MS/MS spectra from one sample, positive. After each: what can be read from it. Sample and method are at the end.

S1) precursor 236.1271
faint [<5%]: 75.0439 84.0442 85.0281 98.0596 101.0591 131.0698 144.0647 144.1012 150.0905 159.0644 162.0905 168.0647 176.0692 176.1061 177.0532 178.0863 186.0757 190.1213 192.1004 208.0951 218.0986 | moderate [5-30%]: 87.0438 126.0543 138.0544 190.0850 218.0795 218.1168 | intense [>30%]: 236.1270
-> Ion formula C13H18NO3+; adduct and structure open. Estimated probability 0.96. Eluted at 0.7 min.
Peak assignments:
236.1270 C13H18NO3+ (precursor)
218.1168 C13H16NO2+ (loss of H2O)
208.0951 C11H14NO3+ (loss of C2H4)
192.1004 C11H14NO2+ (loss of C2H4O)
190.1213 C12H16NO+ (loss of CH2O2)
190.0850 C11H12NO2+ (loss of C2H6O)
178.0863 C10H12NO2+ (loss of C3H6O)
177.0532 C10H9O3+ (loss of C3H9N)
176.1061 C11H14NO+ (loss of C2H4O2)
176.0692 C10H10NO2+ (loss of C3H8O)
168.0647 C8H10NO3+ (loss of C5H8)
162.0905 C10H12NO+ (loss of C3H6O2)
150.0905 C9H12NO+ (loss of C4H6O2)
144.1012 C7H14NO2+ (loss of C6H4O)
144.0647 C6H10NO3+ (loss of C7H8)
138.0544 C7H8NO2+ (loss of C6H10O)
131.0698 C6H11O3+ (loss of C7H7N)
126.0543 C6H8NO2+ (loss of C7H10O)
101.0591 C5H9O2+ (loss of C8H9NO)
98.0596 C5H8NO+ (loss of C8H10O2)
87.0438 C4H7O2+ (loss of C9H11NO)
85.0281 C4H5O2+ (loss of C9H13NO)
84.0442 C4H6NO+ (loss of C9H12O2)
75.0439 C3H7O2+ (loss of C10H11NO)

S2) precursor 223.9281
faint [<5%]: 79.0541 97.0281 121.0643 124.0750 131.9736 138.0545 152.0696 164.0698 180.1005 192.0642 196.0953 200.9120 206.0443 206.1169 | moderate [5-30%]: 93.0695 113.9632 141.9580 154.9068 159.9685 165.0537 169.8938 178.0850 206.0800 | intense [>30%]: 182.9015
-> Reads as inorganic or metal-containing ion. A better scan would help confirm this. Estimated probability 0.78. Eluted at 0.7 min.

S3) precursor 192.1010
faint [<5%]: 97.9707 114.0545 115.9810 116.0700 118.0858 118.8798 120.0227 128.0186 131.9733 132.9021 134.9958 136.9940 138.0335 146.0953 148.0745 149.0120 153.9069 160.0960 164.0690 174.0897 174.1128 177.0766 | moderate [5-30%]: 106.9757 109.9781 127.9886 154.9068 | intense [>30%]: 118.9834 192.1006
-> Ion formula probably C11H14NO2+. Eluted at 0.7 min.

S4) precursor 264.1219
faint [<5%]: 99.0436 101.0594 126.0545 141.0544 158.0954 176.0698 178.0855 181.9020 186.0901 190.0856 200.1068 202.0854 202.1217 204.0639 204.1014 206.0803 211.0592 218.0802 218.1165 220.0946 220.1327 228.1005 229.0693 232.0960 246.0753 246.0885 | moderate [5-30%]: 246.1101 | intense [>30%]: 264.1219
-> Ion formula C14H18NO4+; adduct and structure open. Estimated probability 0.91. Eluted at 0.7 min.
Peak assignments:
264.1219 C14H18NO4+ (precursor)
246.0885 C14H14O4+•
232.0960 C13H14NO3+ (loss of CH4O)
228.1005 C14H14NO2+ (loss of 2 H2O)
220.1327 C13H18NO2+ (loss of CO2)
218.1165 C13H16NO2+ (loss of CH2O2)
218.0802 C12H12NO3+ (loss of C2H6O)
206.0803 C11H12NO3+ (loss of C3H6O)
204.1014 C12H14NO2+ (loss of C2H4O2)
204.0639 C11H10NO3+ (loss of C3H8O)
202.1217 C13H16NO+ (loss of CH2O3)
202.0854 C12H12NO2+ (loss of C2H6O2)
200.1068 C13H14NO+ (loss of CH2O2 + H2O)
190.0856 C11H12NO2+ (loss of C3H6O2)
186.0901 C12H12NO+ (loss of C2H6O3)
178.0855 C10H12NO2+ (loss of C4H6O2)
176.0698 C10H10NO2+ (loss of C4H8O2)
158.0954 C11H12N+ (loss of C3H6O4)
141.0544 C7H9O3+ (loss of C7H9NO)
126.0545 C6H8NO2+ (loss of C8H10O2)
101.0594 C5H9O2+ (loss of C9H9NO2)
99.0436 C5H7O2+ (loss of C9H11NO2)

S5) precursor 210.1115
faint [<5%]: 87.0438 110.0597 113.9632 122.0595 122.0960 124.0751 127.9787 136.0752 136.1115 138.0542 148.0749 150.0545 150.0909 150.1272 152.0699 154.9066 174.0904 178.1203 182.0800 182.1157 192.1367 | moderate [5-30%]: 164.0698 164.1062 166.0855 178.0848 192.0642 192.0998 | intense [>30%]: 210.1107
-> Ion C11H16NO3+, likely [M+H]+ of C11H15NO3; structure open. Estimated probability 0.84. Eluted at 0.7 min.
Peak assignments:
210.1107 C11H16NO3+ (precursor)
182.0800 C9H12NO3+ (loss of C2H4)
178.0848 C10H12NO2+ (loss of CH4O)
174.0904 C11H12NO+ (loss of 2 H2O)
166.0855 C9H12NO2+ (loss of C2H4O)
164.1062 C10H14NO+ (loss of CH2O2)
164.0698 C9H10NO2+ (loss of C2H6O)
152.0699 C8H10NO2+ (loss of C3H6O)
150.0909 C9H12NO+ (loss of C2H4O2)
150.0545 C8H8NO2+ (loss of C3H8O)
148.0749 C9H10NO+ (loss of C2H6O2)
138.0542 C7H8NO2+ (loss of C4H8O)
136.1115 C9H14N+ (loss of C2H2O3)
136.0752 C8H10NO+ (loss of C3H6O2)
124.0751 C7H10NO+ (loss of C4H6O2)
122.0960 C8H12N+ (loss of C3H4O3)
122.0595 C7H8NO+ (loss of C4H8O2)
110.0597 C6H8NO+ (loss of C5H8O2)
87.0438 C4H7O2+ (loss of C7H9NO)

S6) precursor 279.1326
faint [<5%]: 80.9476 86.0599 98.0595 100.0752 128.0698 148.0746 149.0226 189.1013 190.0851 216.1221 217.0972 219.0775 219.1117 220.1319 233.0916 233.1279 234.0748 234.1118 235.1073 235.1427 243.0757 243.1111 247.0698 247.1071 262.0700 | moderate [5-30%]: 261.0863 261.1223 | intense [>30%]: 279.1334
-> Ion C14H19N2O4+, likely [M+H]+ of C14H18N2O4; structure open. Estimated probability 0.81. Eluted at 0.7 min.
Peak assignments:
279.1334 C14H19N2O4+ (precursor)
261.1223 C14H17N2O3+ (loss of H2O)
247.1071 C13H15N2O3+ (loss of CH4O)
243.1111 C14H15N2O2+ (loss of 2 H2O)
235.1427 C13H19N2O2+ (loss of CO2)
235.1073 C12H15N2O3+ (loss of C2H4O)
234.1118 C13H16NO3+ (loss of CH3NO)
234.0748 C12H12NO4+ (loss of C2H7N)
233.1279 C13H17N2O2+ (loss of CH2O2)
233.0916 C12H13N2O3+ (loss of C2H6O)
220.1319 C13H18NO2+ (loss of CHNO2)
219.1117 C12H15N2O2+ (loss of C2H4O2)
217.0972 C12H13N2O2+ (loss of C2H6O2)
190.0851 C11H12NO2+ (loss of C3H7NO2)
189.1013 C11H13N2O+ (loss of C3H6O3)
149.0226 C8H5O3+ (loss of C6H14N2O)
148.0746 C9H10NO+ (loss of C5H9NO3)
128.0698 C6H10NO2+ (loss of C8H9NO2)
100.0752 C5H10NO+ (loss of C9H9NO3)
98.0595 C5H8NO+ (loss of C9H11NO3)
86.0599 C4H8NO+ (loss of C10H11NO3)

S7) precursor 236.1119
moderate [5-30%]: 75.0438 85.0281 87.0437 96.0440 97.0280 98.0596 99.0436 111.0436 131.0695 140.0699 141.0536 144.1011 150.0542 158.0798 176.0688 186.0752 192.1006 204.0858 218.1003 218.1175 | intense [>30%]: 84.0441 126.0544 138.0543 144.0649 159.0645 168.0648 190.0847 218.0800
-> Ion C9H18NO6+, likely [M+H]+ of C9H17NO6; structure open. Estimated probability 0.85. Eluted at 0.8 min.
Peak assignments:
204.0858 C8H14NO5+ (loss of CH4O)
186.0752 C8H12NO4+ (loss of CH6O2)
168.0648 C8H10NO3+ (loss of CH8O3)
159.0645 C7H11O4+ (loss of C2H7NO2)
158.0798 C7H12NO3+ (loss of C2H6O3)
150.0542 C8H8NO2+ (loss of CH10O4)
144.1011 C7H14NO2+ (loss of C2H4O4)
144.0649 C6H10NO3+ (loss of C3H8O3)
141.0536 C7H9O3+ (loss of C2H9NO3)
140.0699 C7H10NO2+ (loss of C2H8O4)
138.0543 C7H8NO2+ (loss of C2H10O4)
131.0695 C6H11O3+ (loss of C3H7NO3)
126.0544 C6H8NO2+ (loss of C3H10O4)
111.0436 C6H7O2+ (loss of C3H11NO4)
99.0436 C5H7O2+ (loss of C4H11NO4)
98.0596 C5H8NO+ (loss of C4H10O5)
97.0280 C5H5O2+ (loss of C4H13NO4)
96.0440 C5H6NO+ (loss of C4H12O5)
87.0437 C4H7O2+ (loss of C5H11NO4)
85.0281 C4H5O2+ (loss of C5H13NO4)
84.0441 C4H6NO+ (loss of C5H12O5)
75.0438 C3H7O2+ (loss of C6H11NO4)

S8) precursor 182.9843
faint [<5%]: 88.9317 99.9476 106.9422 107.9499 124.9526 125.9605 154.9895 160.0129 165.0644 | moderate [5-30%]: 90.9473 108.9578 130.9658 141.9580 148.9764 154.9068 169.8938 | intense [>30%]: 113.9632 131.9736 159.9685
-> Likely iron adduct ion: FeC5H7N2O2+. Estimated probability 0.91. Eluted at 0.7 min.

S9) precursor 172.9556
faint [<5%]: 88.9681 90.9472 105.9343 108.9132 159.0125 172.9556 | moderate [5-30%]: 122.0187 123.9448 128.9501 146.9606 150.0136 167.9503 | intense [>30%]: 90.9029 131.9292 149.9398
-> Reads as inorganic or metal-containing ion. Estimated probability 0.80. Eluted at 0.7 min.

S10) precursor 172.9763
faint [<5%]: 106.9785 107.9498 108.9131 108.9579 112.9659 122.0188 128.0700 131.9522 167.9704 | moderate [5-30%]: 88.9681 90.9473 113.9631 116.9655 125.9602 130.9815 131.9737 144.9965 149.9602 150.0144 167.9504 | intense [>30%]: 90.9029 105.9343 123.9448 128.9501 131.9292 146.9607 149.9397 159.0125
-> Reads as inorganic or metal-containing ion. Estimated probability 0.80. Eluted at 0.8 min.

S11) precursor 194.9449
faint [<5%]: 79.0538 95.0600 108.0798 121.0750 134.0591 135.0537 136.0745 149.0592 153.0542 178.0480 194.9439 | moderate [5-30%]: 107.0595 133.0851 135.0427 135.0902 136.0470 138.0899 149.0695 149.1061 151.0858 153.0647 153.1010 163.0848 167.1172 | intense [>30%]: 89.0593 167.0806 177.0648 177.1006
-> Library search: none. No confident formula. Eluted at 0.6 min.

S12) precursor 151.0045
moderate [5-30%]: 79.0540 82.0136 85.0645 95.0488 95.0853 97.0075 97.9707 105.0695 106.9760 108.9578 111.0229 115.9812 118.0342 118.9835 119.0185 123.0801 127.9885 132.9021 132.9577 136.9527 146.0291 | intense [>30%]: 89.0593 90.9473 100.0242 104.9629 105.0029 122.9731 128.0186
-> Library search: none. No confident formula. Mass differences fit C2H4 to 122.9731, C3H6 to 108.9578, C2H6O to 104.9629. Eluted at 0.8 min.

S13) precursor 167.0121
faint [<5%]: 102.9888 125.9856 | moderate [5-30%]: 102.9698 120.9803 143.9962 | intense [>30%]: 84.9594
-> Reads as inorganic or metal-containing ion. Estimated probability 0.80. Eluted at 0.6 min.

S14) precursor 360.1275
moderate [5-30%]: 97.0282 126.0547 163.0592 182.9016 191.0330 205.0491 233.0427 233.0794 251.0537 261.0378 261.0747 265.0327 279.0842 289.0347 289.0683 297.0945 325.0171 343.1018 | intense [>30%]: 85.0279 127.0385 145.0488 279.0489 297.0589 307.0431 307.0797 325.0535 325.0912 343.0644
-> Ion formula probably C15H22NO9+. Estimated probability 0.81. Eluted at 0.8 min.
Peak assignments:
343.1018 C15H19O9+ (loss of NH3)
325.0912 C15H17O8+ (loss of H2O + NH3)
307.0797 C15H15O7+ (loss of 2 H2O + NH3)
297.0589 C13H13O8+ (loss of C2H9NO)
279.0842 C14H15O6+ (loss of CH7NO3)
279.0489 C13H11O7+ (loss of C2H11NO2)
265.0327 C12H9O7+ (loss of C3H13NO2)
261.0747 C14H13O5+ (loss of CH9NO4)
261.0378 C13H9O6+ (loss of C2H13NO3)
251.0537 C12H11O6+ (loss of C3H11NO3)
233.0794 C13H13O4+ (loss of C2H9NO5)
233.0427 C12H9O5+ (loss of C3H13NO4)
191.0330 C10H7O4+ (loss of C5H15NO5)
163.0592 C6H11O5+ (loss of C9H11NO4)
145.0488 C6H9O4+
127.0385 C6H7O3+
97.0282 C5H5O2+
85.0279 C4H5O2+

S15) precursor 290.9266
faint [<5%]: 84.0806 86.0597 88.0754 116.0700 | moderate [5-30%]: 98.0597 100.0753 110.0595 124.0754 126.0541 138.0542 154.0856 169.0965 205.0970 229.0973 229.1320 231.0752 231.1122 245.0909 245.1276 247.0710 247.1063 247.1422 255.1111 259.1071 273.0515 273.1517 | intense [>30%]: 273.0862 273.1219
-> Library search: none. No confident formula. Eluted at 0.6 min.

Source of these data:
Source given for the study: environmental samples
MS platform: Q Exactive
Extract: solid phase extraction (PPL), methanol
Material: soil dissolved organic matter
Method: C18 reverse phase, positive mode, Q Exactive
Project: Soil DOM
Tags: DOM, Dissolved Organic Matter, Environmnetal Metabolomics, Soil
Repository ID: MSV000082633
